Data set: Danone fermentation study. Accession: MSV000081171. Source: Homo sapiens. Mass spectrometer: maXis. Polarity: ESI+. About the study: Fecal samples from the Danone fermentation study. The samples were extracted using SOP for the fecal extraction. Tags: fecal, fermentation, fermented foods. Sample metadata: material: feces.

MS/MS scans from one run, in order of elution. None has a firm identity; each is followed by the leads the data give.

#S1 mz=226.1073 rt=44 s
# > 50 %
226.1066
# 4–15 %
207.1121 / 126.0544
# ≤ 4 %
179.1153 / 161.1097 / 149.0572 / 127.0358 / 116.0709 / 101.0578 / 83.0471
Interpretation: Best ion formula, uncertain: C11H16NO4+.

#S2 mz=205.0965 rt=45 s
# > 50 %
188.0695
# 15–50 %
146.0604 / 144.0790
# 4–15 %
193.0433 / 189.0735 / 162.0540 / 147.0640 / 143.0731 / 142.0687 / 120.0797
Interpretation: Neutral losses: NH3 to 188.0695. Likely Tryptophan, NC(Cc1c[nH]c2ccccc12)C(=O)O (C11H12N2O2, [M+H]+). Estimated probability 0.88.
Ranked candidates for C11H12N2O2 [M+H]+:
  Tryptophan, NC(Cc1c[nH]c2ccccc12)C(=O)O, p=0.88
  other, p=0.12

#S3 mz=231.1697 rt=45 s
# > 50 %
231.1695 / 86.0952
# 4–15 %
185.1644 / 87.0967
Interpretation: [M+H]+ of C11H22N2O3; a weak lead is H-Ile-Val-OH, CCC(C)C(N)C(=O)NC(C(=O)O)C(C)C or something close to it. Likely class: Carboxylic acids and derivatives. Estimated probability 0.51.
Ranked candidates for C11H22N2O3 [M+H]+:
  H-Ile-Val-OH, CCC(C)C(N)C(=O)NC(C(=O)O)C(C)C, p=0.51
  Leucylvaline, CC(C)CC(N)C(=O)NC(C(=O)O)C(C)C, p=0.06
  other, p=0.43

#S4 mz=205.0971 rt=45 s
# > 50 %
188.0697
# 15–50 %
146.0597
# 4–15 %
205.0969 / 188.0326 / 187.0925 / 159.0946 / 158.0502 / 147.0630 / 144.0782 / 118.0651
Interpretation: Neutral losses: NH3 to 188.0697. Likely formula C11H12N2O2 ([M+H]+, ion C11H13N2O2+). Estimated probability 0.88.
Ranked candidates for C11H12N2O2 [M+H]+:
  Tryptophan, NC(Cc1c[nH]c2ccccc12)C(=O)O, p=0.26
  2-(1H-indol-3-ylmethylamino)acetic acid, O=C(O)CNCc1c[nH]c2ccccc12, p=0.04
  other, p=0.70

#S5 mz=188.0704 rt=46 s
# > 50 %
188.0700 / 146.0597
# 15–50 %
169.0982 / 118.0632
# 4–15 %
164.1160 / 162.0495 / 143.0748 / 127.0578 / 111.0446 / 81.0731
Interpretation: Neutral losses: C2H2O to 146.0597. Composition C11H10NO2+; not identified further.

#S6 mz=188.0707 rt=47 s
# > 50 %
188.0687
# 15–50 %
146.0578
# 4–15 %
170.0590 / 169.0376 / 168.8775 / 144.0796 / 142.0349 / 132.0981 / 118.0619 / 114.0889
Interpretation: Neutral losses: H2O to 170.0590, CO2 to 144.0796. Best ion formula, uncertain: C11H10NO2+.

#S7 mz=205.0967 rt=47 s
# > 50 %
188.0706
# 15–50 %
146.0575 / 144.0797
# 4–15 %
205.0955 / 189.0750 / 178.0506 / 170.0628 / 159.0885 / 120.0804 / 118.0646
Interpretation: Likely formula C11H12N2O2 ([M+H]+, ion C11H13N2O2+). Estimated probability 0.81.
Ranked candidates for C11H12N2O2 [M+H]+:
  2-(1H-indol-3-ylmethylamino)acetic acid, O=C(O)CNCc1c[nH]c2ccccc12, p=0.15
  Tryptophan, NC(Cc1c[nH]c2ccccc12)C(=O)O, p=0.08
  other, p=0.77

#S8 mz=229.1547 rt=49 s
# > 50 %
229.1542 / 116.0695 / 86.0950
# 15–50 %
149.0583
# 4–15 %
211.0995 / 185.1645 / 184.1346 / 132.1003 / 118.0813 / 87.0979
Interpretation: Likely formula C11H20N2O3 ([M+H]+, ion C11H21N2O3+). Likely class: Carboxylic acids and derivatives. Estimated probability 0.86.
Ranked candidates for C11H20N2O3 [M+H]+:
  H-Ile-Pro-OH, CCC(C)C(N)C(=O)N1CCCC1C(=O)O, p=0.20
  Leucylproline, CC(C)CC(N)C(=O)N1CCCC1C(=O)O, p=0.19
  other, p=0.61

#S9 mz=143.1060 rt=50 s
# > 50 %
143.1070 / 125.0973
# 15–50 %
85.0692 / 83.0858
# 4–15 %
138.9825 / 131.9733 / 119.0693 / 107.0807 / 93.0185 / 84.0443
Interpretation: Neutral losses: C2H4O2 to 83.0858. Best ion formula, uncertain: C8H15O2+.

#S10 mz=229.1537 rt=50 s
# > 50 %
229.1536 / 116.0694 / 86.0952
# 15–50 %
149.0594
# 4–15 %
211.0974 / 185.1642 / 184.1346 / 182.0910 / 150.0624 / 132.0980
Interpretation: Neutral losses: CO2 to 185.1642. Best ion formula, uncertain: C11H21N2O3+. Likely class: Carboxylic acids and derivatives. Estimated probability 0.57.
Ranked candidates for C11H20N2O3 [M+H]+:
  Leucylproline, CC(C)CC(N)C(=O)N1CCCC1C(=O)O, p=0.09
  H-Ile-Pro-OH, CCC(C)C(N)C(=O)N1CCCC1C(=O)O, p=0.06
  other, p=0.85

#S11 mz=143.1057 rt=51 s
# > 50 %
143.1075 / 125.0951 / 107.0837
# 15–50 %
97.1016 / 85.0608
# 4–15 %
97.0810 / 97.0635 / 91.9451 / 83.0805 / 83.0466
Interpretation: Neutral losses: H2O to 125.0951, 2 H2O to 107.0837. By mass alone: 125.0951 C8H13O+. No confident formula. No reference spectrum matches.

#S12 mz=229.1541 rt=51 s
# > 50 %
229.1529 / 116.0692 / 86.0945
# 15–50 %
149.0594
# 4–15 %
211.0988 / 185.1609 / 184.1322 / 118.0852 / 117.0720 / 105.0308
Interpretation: Neutral losses: CH3NO to 184.1322. Likely formula C11H20N2O3 ([M+H]+, ion C11H21N2O3+).

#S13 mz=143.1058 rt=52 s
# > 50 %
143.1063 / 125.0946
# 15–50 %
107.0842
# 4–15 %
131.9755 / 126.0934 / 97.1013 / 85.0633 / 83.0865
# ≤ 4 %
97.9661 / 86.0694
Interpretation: Neutral losses: H2O to 125.0946, 2 H2O to 107.0842. By mass alone: 97.1013 C7H13+. No confident formula. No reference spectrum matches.

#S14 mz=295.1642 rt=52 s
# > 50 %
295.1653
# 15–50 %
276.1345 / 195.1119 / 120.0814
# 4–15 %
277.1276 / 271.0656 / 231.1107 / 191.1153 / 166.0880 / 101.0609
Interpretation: Best ion formula, uncertain: C15H23N2O4+. This spectrum alone may not be enough to confirm it.

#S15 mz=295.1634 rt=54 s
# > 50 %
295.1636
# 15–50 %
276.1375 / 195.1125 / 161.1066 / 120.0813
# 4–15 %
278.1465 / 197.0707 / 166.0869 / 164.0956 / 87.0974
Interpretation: By mass alone: 161.1066 C10H13N2+. No confident formula. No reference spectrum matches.

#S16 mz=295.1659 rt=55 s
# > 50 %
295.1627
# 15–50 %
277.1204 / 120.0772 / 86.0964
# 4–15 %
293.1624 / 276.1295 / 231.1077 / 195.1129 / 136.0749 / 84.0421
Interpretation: By mass alone: 136.0749 C8H10NO+, 86.0964 C5H12N+. Possible markers: 136.0749 (tyrosine immonium), 86.0964 (leucine or isoleucine immonium). No confident formula. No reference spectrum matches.

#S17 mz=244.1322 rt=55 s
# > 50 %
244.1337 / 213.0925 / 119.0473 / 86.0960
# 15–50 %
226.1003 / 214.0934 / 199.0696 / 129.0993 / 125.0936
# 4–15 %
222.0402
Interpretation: By mass alone: 86.0960 C5H12N+. Possible markers: 86.0960 (leucine or isoleucine immonium). No confident formula. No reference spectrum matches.

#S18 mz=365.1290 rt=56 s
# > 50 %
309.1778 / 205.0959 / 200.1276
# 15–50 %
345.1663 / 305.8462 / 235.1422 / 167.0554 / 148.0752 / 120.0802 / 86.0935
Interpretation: By mass alone: 167.0554 C6H7N4O2+, 120.0802 C8H10N+. Possible markers: 120.0802 (phenylalanine immonium). No confident formula. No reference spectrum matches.

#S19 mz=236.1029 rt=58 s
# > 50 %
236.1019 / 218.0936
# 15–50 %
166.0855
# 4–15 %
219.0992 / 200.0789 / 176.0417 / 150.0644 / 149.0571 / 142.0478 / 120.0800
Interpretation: Best ion formula, uncertain: C11H14N3O3+. This spectrum alone may not be enough to confirm it.

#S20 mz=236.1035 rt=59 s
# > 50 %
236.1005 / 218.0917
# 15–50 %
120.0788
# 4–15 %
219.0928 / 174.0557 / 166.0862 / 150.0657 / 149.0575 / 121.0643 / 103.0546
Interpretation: Neutral losses: H2O to 218.0917. Best ion formula, uncertain: C11H14N3O3+. This spectrum alone may not be enough to confirm it. Estimated probability 0.64.
Ranked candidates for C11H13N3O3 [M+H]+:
  4-[(2-oxo-1,3-dihydrobenzimidazol-5-yl)amino]butanoic acid, O=C(O)CCCNc1ccc2[nH]c(=O)[nH]c2c1, p=0.26
  other, p=0.74

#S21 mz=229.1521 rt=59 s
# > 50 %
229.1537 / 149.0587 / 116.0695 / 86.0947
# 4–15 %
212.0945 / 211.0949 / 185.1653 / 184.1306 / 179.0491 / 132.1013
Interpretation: By mass alone: 132.1013 C6H14NO2+, 116.0695 C5H10NO2+. No confident formula. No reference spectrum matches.

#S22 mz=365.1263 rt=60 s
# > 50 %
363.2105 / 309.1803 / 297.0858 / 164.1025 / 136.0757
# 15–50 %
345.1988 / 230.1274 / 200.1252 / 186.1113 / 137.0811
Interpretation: No confident formula. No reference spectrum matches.

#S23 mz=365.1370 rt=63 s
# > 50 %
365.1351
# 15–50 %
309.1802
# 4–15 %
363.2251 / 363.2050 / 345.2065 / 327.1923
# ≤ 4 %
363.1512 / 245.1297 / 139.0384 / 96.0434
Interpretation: By mass alone: 139.0384 C7H7O3+. No confident formula. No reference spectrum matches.

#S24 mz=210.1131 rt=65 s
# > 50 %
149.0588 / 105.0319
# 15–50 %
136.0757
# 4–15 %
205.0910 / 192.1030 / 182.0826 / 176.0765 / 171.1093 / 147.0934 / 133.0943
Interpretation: Composition C11H16NO3+; not identified further. This scan alone may not settle the call.

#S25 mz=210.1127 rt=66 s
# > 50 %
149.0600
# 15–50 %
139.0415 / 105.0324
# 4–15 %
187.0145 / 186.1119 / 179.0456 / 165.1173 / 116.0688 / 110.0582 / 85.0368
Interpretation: Best ion formula, uncertain: C11H16NO3+.

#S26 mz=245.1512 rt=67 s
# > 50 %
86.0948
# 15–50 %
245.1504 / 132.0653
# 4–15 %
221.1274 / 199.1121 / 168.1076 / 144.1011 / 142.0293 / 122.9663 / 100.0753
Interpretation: By mass alone: 132.0653 C5H10NO3+. No confident formula. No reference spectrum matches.

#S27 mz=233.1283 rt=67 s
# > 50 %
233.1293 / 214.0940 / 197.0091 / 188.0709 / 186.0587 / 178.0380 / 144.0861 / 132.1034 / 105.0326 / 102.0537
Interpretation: Neutral losses: C2H7N to 188.0709. Best ion formula, uncertain: C13H17N2O2+.

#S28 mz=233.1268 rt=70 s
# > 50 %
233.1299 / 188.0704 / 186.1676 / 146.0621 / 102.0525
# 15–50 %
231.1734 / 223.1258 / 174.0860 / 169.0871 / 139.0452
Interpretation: No confident formula. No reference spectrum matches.

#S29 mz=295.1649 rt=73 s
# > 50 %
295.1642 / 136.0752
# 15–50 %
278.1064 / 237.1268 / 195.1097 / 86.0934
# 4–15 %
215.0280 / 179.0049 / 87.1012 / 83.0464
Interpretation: Likely formula C15H22N2O4 ([M+H]+, ion C15H23N2O4+).

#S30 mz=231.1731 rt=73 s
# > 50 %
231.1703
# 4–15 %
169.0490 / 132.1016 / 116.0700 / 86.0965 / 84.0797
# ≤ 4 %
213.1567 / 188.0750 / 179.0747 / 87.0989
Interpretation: No confident formula. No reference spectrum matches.

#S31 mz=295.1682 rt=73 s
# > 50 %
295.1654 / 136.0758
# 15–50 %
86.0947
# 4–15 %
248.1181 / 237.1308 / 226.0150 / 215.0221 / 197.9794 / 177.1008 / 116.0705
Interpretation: By mass alone: 116.0705 C5H10NO2+. No confident formula. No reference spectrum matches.

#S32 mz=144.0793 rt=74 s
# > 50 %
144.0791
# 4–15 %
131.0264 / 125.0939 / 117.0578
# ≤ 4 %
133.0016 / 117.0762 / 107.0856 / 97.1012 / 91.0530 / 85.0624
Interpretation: By mass alone: 107.0856 C8H11+. No confident formula. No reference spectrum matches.

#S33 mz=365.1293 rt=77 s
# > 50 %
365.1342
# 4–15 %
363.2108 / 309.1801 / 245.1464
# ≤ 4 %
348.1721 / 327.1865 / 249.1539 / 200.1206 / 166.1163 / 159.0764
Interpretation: No confident formula. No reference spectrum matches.

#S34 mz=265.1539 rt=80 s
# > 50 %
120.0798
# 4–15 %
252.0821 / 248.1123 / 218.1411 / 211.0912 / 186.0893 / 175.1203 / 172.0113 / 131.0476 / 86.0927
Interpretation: Best ion formula, uncertain: C14H21N2O3+. Estimated probability 0.53.
